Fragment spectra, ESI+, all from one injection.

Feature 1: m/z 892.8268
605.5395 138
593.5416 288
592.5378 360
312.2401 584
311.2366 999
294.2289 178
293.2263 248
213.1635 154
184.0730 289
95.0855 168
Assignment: Ion formula probably C56H108NO6+. Eluted at 70.9 min.

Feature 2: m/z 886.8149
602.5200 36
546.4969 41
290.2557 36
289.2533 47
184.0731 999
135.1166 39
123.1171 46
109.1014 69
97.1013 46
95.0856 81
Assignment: Low-mass fragments fit 109.1014 C8H13+, 95.0856 C7H11+. Eluted at 71.0 min.

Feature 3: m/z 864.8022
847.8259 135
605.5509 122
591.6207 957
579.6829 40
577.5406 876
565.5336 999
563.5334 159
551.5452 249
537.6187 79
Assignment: Ion formula probably C54H106NO6+. Eluted at 71.0 min.

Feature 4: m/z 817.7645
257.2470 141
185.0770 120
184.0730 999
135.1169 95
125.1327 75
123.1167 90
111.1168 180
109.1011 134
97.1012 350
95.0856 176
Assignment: Low-mass fragments fit 111.1168 C8H15+, 97.1012 C7H13+, 95.0856 C7H11+. Eluted at 71.2 min.

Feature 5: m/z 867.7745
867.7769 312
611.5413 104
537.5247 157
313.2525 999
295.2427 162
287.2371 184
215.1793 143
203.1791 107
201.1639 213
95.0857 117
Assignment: Low-mass fragments fit 95.0857 C7H11+. Eluted at 71.2 min.

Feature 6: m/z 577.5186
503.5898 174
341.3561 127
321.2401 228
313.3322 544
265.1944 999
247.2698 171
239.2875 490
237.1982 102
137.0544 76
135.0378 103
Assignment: The ion is C37H69O4+. A better scan would help confirm this. Eluted at 71.0 min.

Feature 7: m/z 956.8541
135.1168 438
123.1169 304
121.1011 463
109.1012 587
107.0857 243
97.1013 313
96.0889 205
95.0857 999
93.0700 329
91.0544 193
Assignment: Ion formula probably C61H112NO6+. Eluted at 71.0 min.

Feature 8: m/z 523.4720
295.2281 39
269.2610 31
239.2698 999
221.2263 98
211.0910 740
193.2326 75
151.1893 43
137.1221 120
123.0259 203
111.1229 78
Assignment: The ion is C33H63O4+. A better scan would help confirm this. Eluted at 71.2 min.

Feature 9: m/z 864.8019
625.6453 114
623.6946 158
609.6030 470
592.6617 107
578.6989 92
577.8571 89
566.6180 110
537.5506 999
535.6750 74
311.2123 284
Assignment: Ion formula probably C54H106NO6+. Eluted at 70.9 min.

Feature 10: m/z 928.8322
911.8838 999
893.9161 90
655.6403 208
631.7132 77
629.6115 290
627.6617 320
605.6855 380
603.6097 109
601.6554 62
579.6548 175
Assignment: Ion formula probably C59H110NO6+. Eluted at 71.2 min.

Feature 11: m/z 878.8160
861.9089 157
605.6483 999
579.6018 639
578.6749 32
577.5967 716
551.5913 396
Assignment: Ion formula probably C55H108NO6+. A better scan would help confirm this. Eluted at 71.3 min.

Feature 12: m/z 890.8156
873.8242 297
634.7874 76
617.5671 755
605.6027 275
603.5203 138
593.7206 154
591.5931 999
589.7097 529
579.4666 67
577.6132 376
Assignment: The ion is C56H108NO6+. A better scan would help confirm this. Eluted at 71.3 min.

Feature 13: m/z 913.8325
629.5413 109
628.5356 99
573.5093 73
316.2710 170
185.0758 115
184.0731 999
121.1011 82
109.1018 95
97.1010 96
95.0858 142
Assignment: Low-mass fragments fit 109.1018 C8H13+, 97.1010 C7H13+, 95.0858 C7H11+. Eluted at 71.1 min.

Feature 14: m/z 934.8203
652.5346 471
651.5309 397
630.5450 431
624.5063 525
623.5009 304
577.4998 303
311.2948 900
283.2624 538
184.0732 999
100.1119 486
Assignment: Low-mass fragments fit 100.1119 C6H14N+. Eluted at 70.8 min.

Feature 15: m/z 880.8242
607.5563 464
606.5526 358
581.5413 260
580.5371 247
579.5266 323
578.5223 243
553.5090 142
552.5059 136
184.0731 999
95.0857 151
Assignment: Low-mass fragments fit 95.0857 C7H11+. Eluted at 71.3 min.

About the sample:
Species: Homo sapiens
Acquired on: LTQ Orbitrap Velos
Strain: Calu-3
Treatment: mock infection
Extract: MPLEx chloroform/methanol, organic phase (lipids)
Time: 12 h
Method: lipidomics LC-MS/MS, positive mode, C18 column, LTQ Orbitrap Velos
Material: cultured lung cells, lipid extract
Project: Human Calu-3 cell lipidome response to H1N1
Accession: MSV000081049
